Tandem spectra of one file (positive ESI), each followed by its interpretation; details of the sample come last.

{"Id": "F1", "PrecMz": 430.2427, "ions": [[99.046, 47], [102.093, 49], [115.041, 82], [120.082, 31], [123.119, 83], [159.066, 286, "C7H11O4+"], [216.123, 999, "C10H18NO4+"], [217.128, 119], [242.138, 62], [430.248, 51, "C21H36NO8+ precursor"]]}
[M+H]+ of C21H35NO8; best candidate, uncertain: COC(=O)CCC(=O)OCCN1C(C)(C)CC(OC(=O)CCC(=O)OC)CC1(C)C. A better scan would help confirm this. RT 3.3 min.
Ranked candidates for C21H35NO8 [M+H]+: COC(=O)CCC(=O)OCCN1C(C)(C)CC(OC(=O)CCC(=O)OC)CC1(C)C 62% | other 38%

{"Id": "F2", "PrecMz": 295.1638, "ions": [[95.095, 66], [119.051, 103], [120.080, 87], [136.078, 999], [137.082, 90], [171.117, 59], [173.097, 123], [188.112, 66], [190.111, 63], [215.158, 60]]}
The ion is C15H23N2O4+. A better scan would help confirm this. Much of the strong signal is not assigned to this ion. RT 1.7 min.

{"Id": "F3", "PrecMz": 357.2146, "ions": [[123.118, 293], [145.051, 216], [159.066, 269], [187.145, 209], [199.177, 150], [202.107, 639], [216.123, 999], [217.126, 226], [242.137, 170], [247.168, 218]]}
Low-mass fragments fit 123.118 C9H15+. No confident formula. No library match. RT 3.4 min.

{"Id": "F4", "PrecMz": 303.1914, "ions": [[98.101, 140], [110.073, 103], [116.073, 121], [144.105, 335], [155.082, 132, "C7H11N2O2+ loss of C7H16O3"], [158.118, 999, "C8H16NO2+ loss of C6H11NO3"], [159.092, 94, "C10H11N2+ loss of C4H16O5"], [159.120, 236], [173.097, 98, "C12H13O+ loss of C2H14N2O4"], [209.130, 109, "C11H17N2O2+ loss of C3H10O3"]]}
Ion C14H27N2O5+, likely [M+H]+ of C14H26N2O5; structure open. A better scan would help confirm this. RT 2.6 min.

{"Id": "F5", "PrecMz": 358.2695, "ions": [[133.064, 79], [140.070, 88], [145.047, 80], [168.066, 433, "C8H10NO3+ loss of C10H26N2O"], [173.136, 64], [181.096, 63], [199.182, 999, "C11H23N2O+ loss of C7H13NO3"], [200.091, 671, "C9H14NO4+ loss of C9H22N2"], [200.186, 113], [245.187, 194, "C12H25N2O3+ loss of C6H11NO"]]}
Ion C18H36N3O4+, likely [M+H]+ of C18H35N3O4; structure open. RT 3.2 min.
Ranked candidates for C18H35N3O4 [M+H]+: Leu-leu-leu, CC(C)CC(N)C(=O)NC(CC(C)C)C(=O)NC(CC(C)C)C(=O)O 30% | Ile-Ile-Ile, CCC(C)C(N)C(=O)NC(C(=O)NC(C(=O)O)C(C)CC)C(C)CC 10% | Leu-Leu-Ile, CCC(C)C(NC(=O)C(CC(C)C)NC(=O)C(N)CC(C)C)C(=O)O 5% | Leu-Ile-Ile, CCC(C)C(NC(=O)C(NC(=O)C(N)CC(C)C)C(C)CC)C(=O)O 4% | Ile-Leu-Leu, CCC(C)C(N)C(=O)NC(CC(C)C)C(=O)NC(CC(C)C)C(=O)O 4% | other 47%

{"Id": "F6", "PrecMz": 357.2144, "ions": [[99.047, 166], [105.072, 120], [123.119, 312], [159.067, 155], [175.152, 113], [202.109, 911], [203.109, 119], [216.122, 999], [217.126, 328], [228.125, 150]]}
No confident formula. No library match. RT 3.4 min.

{"Id": "F7", "PrecMz": 344.2528, "ions": [[121.105, 139], [142.125, 162], [154.054, 207], [155.058, 144, "C7H9NO3+•"], [183.151, 686, "C10H19N2O+ loss of C7H15NO3"], [184.154, 138], [185.165, 999, "C10H21N2O+ loss of C7H13NO3"], [186.081, 332], [213.159, 188], [245.184, 130]]}
Ion C17H34N3O4+, likely [M+H]+ of C17H33N3O4; structure open. A better scan would help confirm this. RT 3.0 min.
Ranked candidates for C17H33N3O4 [M+H]+: Val-Ile-Ile, CCC(C)C(NC(=O)C(NC(=O)C(N)C(C)C)C(C)CC)C(=O)O 24% | Val-Leu-Ile, CCC(C)C(NC(=O)C(CC(C)C)NC(=O)C(N)C(C)C)C(=O)O 7% | Ile-Val-Ile, CCC(C)C(N)C(=O)NC(C(=O)NC(C(=O)O)C(C)CC)C(C)C 5% | Val-Ile-Leu, CCC(C)C(NC(=O)C(N)C(C)C)C(=O)NC(CC(C)C)C(=O)O 4% | other 60%

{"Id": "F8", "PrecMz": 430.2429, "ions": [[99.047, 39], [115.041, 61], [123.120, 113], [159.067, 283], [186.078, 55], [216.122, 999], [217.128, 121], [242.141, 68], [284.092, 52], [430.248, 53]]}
Best ion formula, uncertain: C21H36NO8+. A better scan would help confirm this. RT 3.3 min.

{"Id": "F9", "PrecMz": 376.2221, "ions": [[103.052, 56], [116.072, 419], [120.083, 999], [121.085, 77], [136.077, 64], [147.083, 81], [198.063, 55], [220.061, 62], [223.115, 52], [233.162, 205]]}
Best ion formula, uncertain: C20H30N3O4+. A better scan would help confirm this. Much of the strong signal is not assigned to this ion. RT 3.0 min.

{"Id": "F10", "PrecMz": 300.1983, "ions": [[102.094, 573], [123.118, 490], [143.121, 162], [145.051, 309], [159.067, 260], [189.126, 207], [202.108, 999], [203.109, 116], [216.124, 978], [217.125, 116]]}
Low-mass fragments fit 123.118 C9H15+. No confident formula. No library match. RT 2.9 min.

{"Id": "F11", "PrecMz": 408.1761, "ions": [[136.076, 342, "C8H10NO+"], [152.107, 306, "C9H14NO+"], [164.034, 494, "C8H6NO3+"], [166.051, 999, "C8H8NO3+"], [178.051, 205, "C9H8NO3+"], [183.119, 179, "C14H15+"], [204.067, 301, "C11H10NO3+"], [222.034, 290], [249.088, 156, "C12H13N2O4+ loss of C7H13NO3"], [278.108, 240]]}
Ion C19H26N3O7+, likely [M+H]+ of C19H25N3O7; structure open. Likely class: Carboxylic acids and derivatives. A better scan would help confirm this. RT 3.2 min.

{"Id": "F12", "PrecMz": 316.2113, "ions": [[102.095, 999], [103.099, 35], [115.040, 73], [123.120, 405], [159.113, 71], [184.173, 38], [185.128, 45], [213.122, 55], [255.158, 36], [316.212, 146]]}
Best ion formula, uncertain: C16H30NO5+. A better scan would help confirm this. Much of the strong signal is not assigned to this ion. RT 2.3 min.

{"Id": "F13", "PrecMz": 401.1552, "ions": [[98.101, 105], [144.103, 277, "C7H14NO2+"], [181.133, 148], [209.129, 355, "C11H17N2O2+ loss of C6H8O7"], [220.097, 999, "C12H14NO3+ loss of C5H11NO6"], [221.104, 107, "C9H17O6+ loss of C8H8N2O3"], [224.057, 642, "C10H10NO5+ loss of C7H15NO4"], [237.120, 130], [255.131, 99], [383.144, 120]]}
Best ion formula, uncertain: C17H25N2O9+. RT 2.7 min.

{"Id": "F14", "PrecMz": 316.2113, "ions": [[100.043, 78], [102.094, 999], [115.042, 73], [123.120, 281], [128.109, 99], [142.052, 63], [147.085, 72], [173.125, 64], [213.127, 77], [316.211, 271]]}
The ion is C16H30NO5+. A better scan would help confirm this. Much of the strong signal is not assigned to this ion. RT 2.3 min.

{"Id": "F15", "PrecMz": 406.1602, "ions": [[136.037, 94], [164.035, 999, "C8H6NO3+"], [166.053, 262, "C11H6N2+•"], [198.113, 150, "C10H16NO3+"], [202.053, 196], [222.040, 672, "C10H8NO5+ loss of C9H16N2O2"], [232.098, 228, "C13H14NO3+ loss of C6H10N2O4"], [247.070, 148, "C9H13NO7+•"], [250.105, 123, "C8H16N3O6+ loss of C11H8O"], [278.102, 661, "C14H16NO5+ loss of C5H8N2O2"]]}
Best ion formula, uncertain: C19H24N3O7+. RT 2.9 min.

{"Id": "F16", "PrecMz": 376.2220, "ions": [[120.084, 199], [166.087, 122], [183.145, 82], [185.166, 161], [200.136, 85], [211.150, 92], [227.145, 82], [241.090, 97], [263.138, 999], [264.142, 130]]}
Best ion formula, uncertain: C20H30N3O4+. A better scan would help confirm this. RT 3.3 min.

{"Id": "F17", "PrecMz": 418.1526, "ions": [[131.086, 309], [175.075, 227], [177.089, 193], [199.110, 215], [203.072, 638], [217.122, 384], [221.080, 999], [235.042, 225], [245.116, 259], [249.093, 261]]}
Low-mass fragments fit 131.086 C10H11+. Ranked ion formulas (unconfirmed): C21H25ClN3O4+ (score 0.10, explains 96%). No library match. RT 2.4 min.

{"Id": "F18", "PrecMz": 317.2064, "ions": [[98.101, 94], [130.068, 33], [132.083, 109], [144.081, 111, "C10H10N+ loss of C5H19NO5"], [158.118, 999, "C8H16NO2+ loss of C7H13NO3"], [159.092, 301, "C10H11N2+ loss of C5H18O5"], [159.121, 108], [160.095, 49], [170.062, 59, "C11H8NO+ loss of C4H21NO4"], [221.079, 34]]}
Ion C15H29N2O5+, likely [M+H]+ of C15H28N2O5; structure open. RT 3.2 min.

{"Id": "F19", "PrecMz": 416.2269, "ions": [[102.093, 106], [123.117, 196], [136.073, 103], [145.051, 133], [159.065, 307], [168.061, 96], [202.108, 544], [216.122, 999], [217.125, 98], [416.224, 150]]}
The ion is C20H34NO8+. A better scan would help confirm this. RT 2.8 min.

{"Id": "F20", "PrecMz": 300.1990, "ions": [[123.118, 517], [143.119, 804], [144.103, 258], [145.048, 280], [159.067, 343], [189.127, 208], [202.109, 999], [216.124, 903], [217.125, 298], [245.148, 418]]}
Low-mass fragments fit 123.118 C9H15+. No confident formula. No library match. RT 2.8 min.

{"Id": "F21", "PrecMz": 350.2067, "ions": [[123.120, 181], [145.052, 176], [157.134, 637, "C8H17N2O+ loss of C10H11NO3"], [159.066, 185, "C7H11O4+ loss of C11H17N3"], [190.051, 343, "C10H8NO3+ loss of C8H20N2O"], [202.108, 999, "C9H16NO4+ loss of C9H12N2"], [216.124, 549, "C10H18NO4+ loss of C8H10N2"], [222.040, 241], [245.149, 151, "C11H21N2O4+ loss of C7H7N"], [278.097, 168]]}
Best ion formula, uncertain: C18H28N3O4+. A better scan would help confirm this. RT 3.1 min.
Ranked candidates for C18H27N3O4 [M+H]+: Ala-Phe-Leu, CC(C)CC(NC(=O)C(Cc1ccccc1)NC(=O)C(C)N)C(=O)O 9% | Ala-Phe-Ile, CCC(C)C(NC(=O)C(Cc1ccccc1)NC(=O)C(C)N)C(=O)O 5% | other 86%

{"Id": "F22", "PrecMz": 374.2288, "ions": [[98.098, 201, "C6H12N+"], [129.068, 269], [158.119, 726, "C8H16NO2+"], [169.134, 163, "C9H17N2O+"], [170.116, 243], [196.145, 586, "C10H18N3O+ loss of C7H14O5"], [197.128, 943, "C10H17N2O2+ loss of C7H15NO4"], [214.156, 167, "C10H20N3O2+ loss of C7H12O4"], [215.138, 999], [243.088, 261, "C11H15O6+ loss of C6H17N3"]]}
Ion C17H32N3O6+, likely [M+H]+ of C17H31N3O6; structure open. RT 2.7 min.

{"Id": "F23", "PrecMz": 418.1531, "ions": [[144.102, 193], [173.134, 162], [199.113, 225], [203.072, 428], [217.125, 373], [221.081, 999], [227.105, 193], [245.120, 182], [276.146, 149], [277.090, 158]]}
Low-mass fragments fit 173.134 C13H17+. No confident formula. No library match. RT 2.4 min.

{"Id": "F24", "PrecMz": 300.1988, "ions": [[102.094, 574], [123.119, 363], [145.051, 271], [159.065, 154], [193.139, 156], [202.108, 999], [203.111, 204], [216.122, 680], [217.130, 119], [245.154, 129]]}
No confident formula. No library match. RT 2.9 min.

{"Id": "F25", "PrecMz": 352.1855, "ions": [[135.088, 74], [136.079, 70], [151.041, 139], [159.113, 96, "C7H15N2O2+ loss of C10H11NO3"], [166.086, 78], [177.092, 81, "C11H13O2+ loss of C6H13N3O3"], [178.053, 83], [190.050, 165, "C10H8NO3+ loss of C7H18N2O2"], [208.061, 999, "C10H10NO4+ loss of C7H16N2O"], [350.182, 69]]}
Ion C17H26N3O5+, likely [M+H]+ of C17H25N3O5; structure open. A better scan would help confirm this. RT 2.8 min.
Ranked candidates for C17H25N3O5 [M+H]+: Ser-Val-Phe, CC(C)C(NC(=O)C(N)CO)C(=O)NC(Cc1ccccc1)C(=O)O 16% | Val-Ser-Phe, CC(C)C(N)C(=O)NC(CO)C(=O)NC(Cc1ccccc1)C(=O)O 8% | CC(C)C(NC(=O)C(O)CN)C(=O)NC(Cc1ccccc1)C(=O)O 4% | other 72%

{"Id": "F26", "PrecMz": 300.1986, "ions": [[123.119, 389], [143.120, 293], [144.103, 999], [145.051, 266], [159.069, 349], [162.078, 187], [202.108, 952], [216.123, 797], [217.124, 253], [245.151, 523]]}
No confident formula. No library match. RT 2.8 min.

{"Id": "F27", "PrecMz": 408.1755, "ions": [[152.108, 340, "C9H14NO+"], [164.037, 34], [166.051, 999, "C8H8NO3+"], [167.054, 98], [204.066, 223, "C11H10NO3+"], [205.071, 30], [232.060, 46], [249.086, 48], [277.081, 30], [345.145, 39]]}
Best ion formula, uncertain: C19H26N3O7+. RT 3.1 min.

{"Id": "F28", "PrecMz": 344.2535, "ions": [[137.024, 141, "C7H5O3+"], [159.087, 132], [177.092, 131, "C11H13O2+ loss of C6H21N3O2"], [185.166, 999, "C10H21N2O+ loss of C7H13NO3"], [187.150, 155, "C14H19+ loss of C3H15N3O4"], [213.152, 118, "C15H19N+•"], [227.094, 118], [229.151, 362], [231.167, 121], [281.155, 121]]}
Best ion formula, uncertain: C17H34N3O4+. A better scan would help confirm this. RT 3.0 min.
Ranked candidates for C17H33N3O4 [M+H]+: Val-Ile-Ile, CCC(C)C(NC(=O)C(NC(=O)C(N)C(C)C)C(C)CC)C(=O)O 7% | Ile-Val-Ile, CCC(C)C(N)C(=O)NC(C(=O)NC(C(=O)O)C(C)CC)C(C)C 6% | Leu-Val-Leu, CC(C)CC(N)C(=O)NC(C(=O)NC(CC(C)C)C(=O)O)C(C)C 4% | Ile-Val-Leu, CCC(C)C(N)C(=O)NC(C(=O)NC(CC(C)C)C(=O)O)C(C)C 3% | Val-Ile-Leu, CCC(C)C(NC(=O)C(N)C(C)C)C(=O)NC(CC(C)C)C(=O)O 3% | other 77%

{"Id": "F29", "PrecMz": 374.2283, "ions": [[129.067, 552, "C5H9N2O2+"], [132.102, 177, "C6H14NO2+"], [158.118, 933, "C8H16NO2+"], [159.122, 212], [169.134, 234, "C9H17N2O+"], [196.145, 875, "C10H18N3O+ loss of C7H14O5"], [197.129, 999, "C10H17N2O2+ loss of C7H15NO4"], [214.155, 269, "C10H20N3O2+ loss of C7H12O4"], [215.139, 695, "C10H19N2O3+ loss of C7H13NO3"], [243.087, 388, "C11H15O6+ loss of C6H17N3"]]}
Ion C17H32N3O6+, likely [M+H]+ of C17H31N3O6; structure open. RT 2.8 min.

{"Id": "F30", "PrecMz": 350.2065, "ions": [[120.081, 115, "C8H10N+"], [123.116, 110], [145.050, 152, "C6H9O4+"], [146.053, 83], [157.135, 73, "C8H17N2O+ loss of C10H11NO3"], [202.107, 999, "C9H16NO4+ loss of C9H12N2"], [216.122, 310], [243.134, 78, "C11H19N2O4+ loss of C7H9N"], [245.151, 115, "C11H21N2O4+ loss of C7H7N"], [291.158, 70]]}
Best ion formula, uncertain: C18H28N3O4+. A better scan would help confirm this. RT 3.1 min.
Ranked candidates for C18H27N3O4 [M+H]+: Ala-Phe-Leu, CC(C)CC(NC(=O)C(Cc1ccccc1)NC(=O)C(C)N)C(=O)O 9% | Ala-Phe-Ile, CCC(C)C(NC(=O)C(Cc1ccccc1)NC(=O)C(C)N)C(=O)O 5% | other 86%

{"Id": "F31", "PrecMz": 408.1756, "ions": [[136.078, 34], [164.035, 28], [166.052, 31], [178.050, 441, "C9H8NO3+"], [179.053, 42], [192.066, 148, "C10H10NO3+"], [204.066, 62, "C11H10NO3+"], [234.113, 999, "C13H16NO3+ loss of C6H10N2O4"], [235.115, 121], [250.070, 22]]}
Ion C19H26N3O7+, likely [M+H]+ of C19H25N3O7; structure open. Likely class: Carboxylic acids and derivatives. RT 3.2 min.
Ranked candidates for C19H25N3O7 [M+H]+: CC(C)CC(C(=O)NC(CCC(N)=O)C(=O)O)N1Cc2c(O)cc(O)cc2C1=O (in silico) 12% | CCC(C)C(C(=O)NC(CCC(N)=O)C(=O)O)N1Cc2c(O)cc(O)cc2C1=O (in silico) 3% | other 85%

{"Id": "F32", "PrecMz": 303.1909, "ions": [[98.100, 135], [102.059, 75], [120.084, 49], [142.051, 67, "C6H8NO3+ loss of C8H19NO2"], [144.103, 315, "C7H14NO2+ loss of C7H13NO3"], [145.107, 54], [155.080, 55], [158.119, 999, "C8H16NO2+ loss of C6H11NO3"], [159.123, 151], [209.130, 62, "C11H17N2O2+ loss of C3H10O3"]]}
Ion C14H27N2O5+, likely [M+H]+ of C14H26N2O5; structure open. RT 2.6 min.

{"Id": "F33", "PrecMz": 330.2384, "ions": [[119.052, 226], [136.077, 999, "C8H10NO+ loss of C8H22N2O3"], [146.117, 127], [173.129, 196, "C8H17N2O2+ loss of C8H15NO2"], [185.166, 783, "C10H21N2O+ loss of C6H11NO3"], [186.167, 162], [215.133, 127, "C14H17NO+•"], [229.152, 304], [231.169, 156], [233.152, 204, "C10H21N2O4+ loss of C6H11N"]]}
Best ion formula, uncertain: C16H32N3O4+. A better scan would help confirm this. RT 2.6 min.

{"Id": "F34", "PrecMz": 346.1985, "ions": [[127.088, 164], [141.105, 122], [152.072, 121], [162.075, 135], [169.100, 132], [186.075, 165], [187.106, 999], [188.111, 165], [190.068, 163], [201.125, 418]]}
Best ion formula, uncertain: C15H28N3O6+. A better scan would help confirm this. RT 2.4 min.

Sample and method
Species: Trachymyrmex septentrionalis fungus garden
MS platform: maXis
Material: fungus garden
Extract: dichloromethane:methanol 2:1
Time: day 2
Treatment: Trichoderma sp. JKS1884
Project: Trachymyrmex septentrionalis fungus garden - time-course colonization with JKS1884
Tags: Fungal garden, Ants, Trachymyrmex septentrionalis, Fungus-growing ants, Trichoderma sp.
